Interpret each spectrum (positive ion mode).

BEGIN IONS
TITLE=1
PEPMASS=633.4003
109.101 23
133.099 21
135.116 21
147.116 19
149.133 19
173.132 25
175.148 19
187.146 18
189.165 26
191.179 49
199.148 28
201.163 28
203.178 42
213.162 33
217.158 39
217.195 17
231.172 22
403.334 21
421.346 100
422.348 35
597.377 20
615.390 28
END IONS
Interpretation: Mass differences fit H2O to 615.390. C36H57O9+; most likely C36H56O9 as [M+H]+. No structure assigned. Confidence 0.80. Retention time: 5.4 min.

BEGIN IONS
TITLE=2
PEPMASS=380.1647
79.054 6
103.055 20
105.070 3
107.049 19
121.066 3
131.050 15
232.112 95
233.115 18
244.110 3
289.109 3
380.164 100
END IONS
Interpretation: Fragments: 232.112 C17H14N+, 131.050 C9H7O+, 107.049 C7H7O+, 103.055 C8H7+, 79.054 C6H7+. C26H22NO2+; most likely C26H22NO2 as [M]+. No structure assigned. Confidence 0.73. Retention time: 5.5 min.
Chance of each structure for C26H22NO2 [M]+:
- O=C(O)C(Cc1ccccc1)[n+]1cc(-c2ccccc2)cc(-c2ccccc2)c1 (in silico): 0.07
- O=C(O)C(Cc1ccccc1)[n+]1c(-c2ccccc2)cccc1-c1ccccc1 (in silico): 0.05
- something else: 0.88

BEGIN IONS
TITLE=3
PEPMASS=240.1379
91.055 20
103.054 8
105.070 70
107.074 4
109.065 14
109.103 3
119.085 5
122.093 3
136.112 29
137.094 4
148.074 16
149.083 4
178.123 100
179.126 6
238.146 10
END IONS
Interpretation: Fragment formulas: 136.112 C9H14N+, 119.085 C9H11+, 109.065 C7H9O+, 105.070 C8H9+, 103.054 C8H7+, 91.055 C7H7+. C16H18NO+; most likely C16H17NO as [M+H]+. No structure assigned. Confidence 0.97. Retention time: 5.5 min.
Chance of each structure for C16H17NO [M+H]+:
- 2-phenyl-N-(2-phenylethyl)acetamide, O=C(Cc1ccccc1)NCCc1ccccc1: 0.22
- something else: 0.78

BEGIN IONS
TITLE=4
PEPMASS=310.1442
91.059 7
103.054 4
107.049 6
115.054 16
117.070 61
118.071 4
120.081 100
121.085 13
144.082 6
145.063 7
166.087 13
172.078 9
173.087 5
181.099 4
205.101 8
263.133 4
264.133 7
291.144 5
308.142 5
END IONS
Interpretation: Fragment formulas: 166.087 C9H12NO2+, 120.081 C8H10N+, 117.070 C9H9+, 115.054 C9H7+. C19H20NO3+; most likely C19H19NO3 as [M+H]+. No structure assigned. Confidence 0.82. Retention time: 5.6 min.

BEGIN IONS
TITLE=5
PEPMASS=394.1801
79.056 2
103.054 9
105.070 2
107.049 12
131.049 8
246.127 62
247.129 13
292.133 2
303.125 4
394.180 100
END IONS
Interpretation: Assigned ions: 246.127 C18H16N+, 131.049 C9H7O+, 107.049 C7H7O+, 103.054 C8H7+. Ion formula probably C27H24NO2+. Confidence 0.83. Retention time: 5.6 min.

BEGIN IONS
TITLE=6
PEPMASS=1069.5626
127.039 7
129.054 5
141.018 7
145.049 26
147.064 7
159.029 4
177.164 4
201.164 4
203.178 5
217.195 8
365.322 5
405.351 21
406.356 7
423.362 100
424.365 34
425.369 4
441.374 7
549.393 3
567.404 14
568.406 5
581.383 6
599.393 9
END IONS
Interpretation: Fragments: 423.362 C30H47O+, 145.049 C6H9O4+. [M+H]+ of C54H84O21; probably Soyasaponin bg, CC1=C(O)C(=O)CC(OC2CC(C)(C)CC3C4=CCC5C6(C)CCC(OC7OC(C(=O)O)C(O)C(O)C7OC7OC(CO)C(O)C(O)C7OC7OC(C)C(O)C(O)C7O)C(C)(CO)C6CCC5(C)C4(C)CCC23C)O1 or a near isomer. Confidence 0.72. Retention time: 6.1 min.
Chance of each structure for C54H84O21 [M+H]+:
- Soyasaponin bg, CC1=C(O)C(=O)CC(OC2CC(C)(C)CC3C4=CCC5C6(C)CCC(OC7OC(C(=O)O)C(O)C(O)C7OC7OC(CO)C(O)C(O)C7OC7OC(C)C(O)C(O)C7O)C(C)(CO)C6CCC5(C)C4(C)CCC23C)O1: 0.72
- something else: 0.28

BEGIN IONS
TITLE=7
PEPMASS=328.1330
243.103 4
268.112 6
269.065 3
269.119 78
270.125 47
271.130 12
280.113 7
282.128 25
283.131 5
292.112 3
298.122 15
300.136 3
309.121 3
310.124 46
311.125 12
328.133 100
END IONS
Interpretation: Mass differences fit CH2O to 298.122, CH2O2 to 282.128. Peaks explained: 310.124 C22H16NO+, 282.128 C21H16N+. C22H18NO2+; most likely C22H17NO2 as [M+H]+. No structure assigned. Confidence 0.71. Retention time: 6.2 min.

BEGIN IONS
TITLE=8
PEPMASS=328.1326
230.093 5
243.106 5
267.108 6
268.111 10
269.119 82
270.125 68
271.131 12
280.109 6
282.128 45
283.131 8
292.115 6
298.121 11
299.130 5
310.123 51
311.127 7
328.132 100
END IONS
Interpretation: Mass differences fit H2O to 310.123, CH2O to 298.121, C2H4O2 to 268.111. Main product ions: 310.123 C22H16NO+, 298.121 C21H16NO+, 282.128 C21H16N+. C22H18NO2+; most likely C22H17NO2 as [M+H]+. No structure assigned. Confidence 0.71. Retention time: 6.2 min.

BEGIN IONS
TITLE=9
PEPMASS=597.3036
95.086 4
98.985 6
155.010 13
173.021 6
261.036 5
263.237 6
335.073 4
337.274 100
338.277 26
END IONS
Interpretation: Main product ions: 337.274 C21H37O3+, 155.010 C3H8O5P+. Tentatively the lipid LPI 18:2 (C27H49O12P, [M+H]+). Confidence 0.67. Retention time: 6.5 min.

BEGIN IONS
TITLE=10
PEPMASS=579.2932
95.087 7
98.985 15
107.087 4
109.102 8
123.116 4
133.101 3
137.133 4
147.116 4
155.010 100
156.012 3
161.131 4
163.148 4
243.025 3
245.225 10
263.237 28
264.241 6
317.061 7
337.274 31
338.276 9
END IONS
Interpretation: Peaks explained: 337.274 C21H37O3+, 263.237 C18H31O+, 245.225 C18H29+, 155.010 C3H8O5P+, 109.102 C8H13+, 98.985 H4O4P+. Ion formula probably C27H48O11P+. Confidence 0.80. Retention time: 6.6 min.

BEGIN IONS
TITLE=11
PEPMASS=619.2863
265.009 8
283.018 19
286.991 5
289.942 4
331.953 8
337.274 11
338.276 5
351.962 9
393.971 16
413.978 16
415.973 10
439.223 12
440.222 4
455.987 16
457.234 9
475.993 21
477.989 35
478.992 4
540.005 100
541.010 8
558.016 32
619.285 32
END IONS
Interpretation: Mass differences fit C6H12O6 to 439.223. Ion formula C27H49NaO12P+; adduct and structure open. This scan alone may not settle the call. Some main peaks are unassigned, so the spectrum may be mixed. Retention time: 6.6 min.

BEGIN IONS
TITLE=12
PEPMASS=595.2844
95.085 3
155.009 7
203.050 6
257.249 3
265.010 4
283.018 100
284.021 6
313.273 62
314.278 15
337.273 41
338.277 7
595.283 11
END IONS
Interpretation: Fragments: 337.273 C21H37O3+, 313.273 C19H37O3+, 283.018 C6H13NaO9P+. Probably LPI 16:0, C25H49O12P, as [M+Na]+. Confidence 0.82. Retention time: 6.6 min.

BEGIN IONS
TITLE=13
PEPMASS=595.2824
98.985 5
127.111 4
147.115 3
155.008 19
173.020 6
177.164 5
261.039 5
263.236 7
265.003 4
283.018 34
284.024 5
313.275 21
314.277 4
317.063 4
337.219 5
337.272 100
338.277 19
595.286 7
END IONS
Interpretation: Assigned ions: 313.275 C19H37O3+, 283.018 C6H13NaO9P+, 263.236 C18H31O+, 261.039 C13H9O6+, 177.164 C13H21+. Probably LPI 16:0, C25H49O12P, as [M+Na]+. Confidence 0.80. Retention time: 6.6 min.

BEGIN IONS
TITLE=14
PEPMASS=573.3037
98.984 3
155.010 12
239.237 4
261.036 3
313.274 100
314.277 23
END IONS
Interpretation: Assigned ions: 313.274 C19H37O3+, 155.010 C3H8O5P+. Probably LPI 16:0, C25H49O12P, as [M+H]+. Confidence 0.90. Retention time: 6.7 min.

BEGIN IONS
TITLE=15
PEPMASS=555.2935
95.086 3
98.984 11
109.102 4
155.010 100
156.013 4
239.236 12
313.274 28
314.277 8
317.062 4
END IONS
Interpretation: Fragment formulas: 313.274 C19H37O3+, 239.236 C16H31O+, 155.010 C3H8O5P+, 98.984 H4O4P+. Probably LPI 16:0, C25H49O12P, as [M+H-H2O]+. Confidence 0.81. Retention time: 6.7 min.

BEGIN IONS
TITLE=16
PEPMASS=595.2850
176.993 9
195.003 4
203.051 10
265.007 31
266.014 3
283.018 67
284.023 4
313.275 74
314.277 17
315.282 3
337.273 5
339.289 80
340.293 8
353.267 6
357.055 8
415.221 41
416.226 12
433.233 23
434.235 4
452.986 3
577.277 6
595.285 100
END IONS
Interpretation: Mass differences fit C6H10O5 to 433.233, C6H12O6 to 415.221. Tentatively the lipid LPI 16:0 (C25H49O12P, [M+Na]+). Confidence 0.59. Retention time: 6.7 min.

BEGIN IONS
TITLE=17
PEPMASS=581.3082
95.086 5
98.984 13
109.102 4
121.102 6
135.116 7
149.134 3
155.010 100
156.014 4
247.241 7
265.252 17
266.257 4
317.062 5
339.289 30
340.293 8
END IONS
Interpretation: Main product ions: 339.289 C21H39O3+, 155.010 C3H8O5P+. Tentatively the lipid LPI 18:1 (C27H51O12P, [M+H-H2O]+). Confidence 0.54. Retention time: 6.9 min.

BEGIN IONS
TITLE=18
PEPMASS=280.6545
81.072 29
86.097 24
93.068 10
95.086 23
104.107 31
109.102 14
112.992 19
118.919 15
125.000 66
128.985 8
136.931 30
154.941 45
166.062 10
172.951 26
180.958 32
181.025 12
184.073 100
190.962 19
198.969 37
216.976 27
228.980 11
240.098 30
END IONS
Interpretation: Reads as inorganic or metal-containing ion. This scan alone may not settle the call. Confidence 0.74. Retention time: 7.1 min.

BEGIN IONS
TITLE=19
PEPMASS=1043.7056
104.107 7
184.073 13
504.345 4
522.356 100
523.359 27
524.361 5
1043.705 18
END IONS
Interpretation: Assigned ions: 184.073 C5H15NO4P+, 104.107 C5H14NO+. Ion formula C52H105N2O14P2+; adduct and structure open. Some main peaks are unassigned, so the spectrum may be mixed. Retention time: 7.2 min.

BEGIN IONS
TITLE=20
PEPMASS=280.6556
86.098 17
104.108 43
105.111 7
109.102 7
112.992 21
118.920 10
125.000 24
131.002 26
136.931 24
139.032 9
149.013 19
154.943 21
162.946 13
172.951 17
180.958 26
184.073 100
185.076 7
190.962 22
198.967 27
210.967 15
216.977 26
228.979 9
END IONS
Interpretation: Reads as inorganic or metal-containing ion. This scan alone may not settle the call. Confidence 0.71. Retention time: 7.2 min.

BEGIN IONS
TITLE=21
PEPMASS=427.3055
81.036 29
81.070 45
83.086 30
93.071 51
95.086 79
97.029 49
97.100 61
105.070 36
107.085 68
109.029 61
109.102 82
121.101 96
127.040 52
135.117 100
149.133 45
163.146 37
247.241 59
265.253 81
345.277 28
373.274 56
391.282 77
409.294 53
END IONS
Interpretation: Mass differences fit H2O to 409.294, 3 H2O to 373.274, C6H10O5 to 265.253. By mass alone: 135.117 C10H15+, 121.101 C9H13+, 109.102 C8H13+, 107.085 C8H11+, 95.086 C7H11+. Ranked ion formulas (unconfirmed): C24H43O6+, score 0.90. If right, neutral C24H42O6, [M+H]+. Retention time: 7.3 min.

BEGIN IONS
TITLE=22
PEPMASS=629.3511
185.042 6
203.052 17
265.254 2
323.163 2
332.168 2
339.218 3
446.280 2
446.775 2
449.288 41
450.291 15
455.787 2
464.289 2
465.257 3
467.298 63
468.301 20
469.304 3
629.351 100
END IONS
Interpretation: Mass differences fit C6H10O5 to 467.298, C6H12O6 to 449.288. Fragment formulas: 467.298 C24H44NaO7+, 449.288 C24H42NaO6+, 339.218 C19H31O5+, 203.052 C6H12NaO6+, 185.042 C6H10NaO5+. Tentatively CCCCCCCCC=CCCCCCCCC(=O)OCC1OC(OC2(CO)OC(CO)C(O)C2O)C(O)C(O)C1O or a related isomer (C30H54O12, [M+Na]+). Confidence 0.52. Retention time: 7.3 min.
Chance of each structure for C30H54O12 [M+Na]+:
- CCCCCCCCC=CCCCCCCCC(=O)OCC1OC(CO)(OC2OC(CO)C(O)C(O)C2O)C(O)C1O: 0.12
- CCCCCCCCC=CCCCCCCCC(=O)OCC1OC(OC2OC(CO)C(O)C(O)C2O)C(O)C(O)C1O: 0.06
- CCCCCCCCC=CCCCCCCCC(=O)OC1C(O)C(CO)OC1(CO)OC1OC(CO)C(O)C(O)C1O: 0.06
- CCCCCCCCC=CCCCCCCCC(=O)OCC1OC(OC2(CO)OC(CO)C(O)C2O)C(O)C(O)C1O: 0.06
- CCCCCCCCC=CCCCCCCCC(=O)OCC1(OC2OC(CO)C(O)C(O)C2O)OC(CO)C(O)C1O: 0.04
- something else: 0.66

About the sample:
Source given for the study: food metagenome
Mass spectrometer: maXis
Sample: material: peanut; method: dilution 5x
Study: GFOP - subsets - Qemistree
Keywords: food, global foodomics
Accession: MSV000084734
